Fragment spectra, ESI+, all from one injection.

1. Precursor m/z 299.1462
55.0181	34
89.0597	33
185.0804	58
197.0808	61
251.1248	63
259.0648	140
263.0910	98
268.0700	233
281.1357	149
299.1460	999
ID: Tentative composition C13H24NaO6+. A better scan would help confirm this. It comes off at 1.8 min.

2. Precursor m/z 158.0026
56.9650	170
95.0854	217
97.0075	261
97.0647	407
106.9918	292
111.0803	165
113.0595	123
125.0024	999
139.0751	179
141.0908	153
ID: Not annotated. It comes off at 1.8 min.

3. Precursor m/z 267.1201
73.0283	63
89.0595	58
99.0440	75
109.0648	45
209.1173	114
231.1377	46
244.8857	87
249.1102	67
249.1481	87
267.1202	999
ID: C12H20NaO5+; most likely C12H20O5 as [M+Na]+. No structure assigned. A better scan would help confirm this. Estimated probability 0.75. It comes off at 1.8 min.
Annotated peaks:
  267.1202 C12H20NaO5+ (precursor)
  249.1102 C12H18NaO4+ (loss of H2O)
  209.1173 C12H17O3+ (loss of H3NaO2)
  109.0648 C7H9O+ (loss of C5H11NaO4)
  99.0440 C5H7O2+ (loss of C7H13NaO3)
  89.0595 C4H9O2+ (loss of C8H11NaO3)
  73.0283 C3H5O2+ (loss of C9H15NaO3)

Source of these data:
MS platform: Q Exactive
Method: C18 positive ESI Q Exactive Plus
Run type: blank
Title: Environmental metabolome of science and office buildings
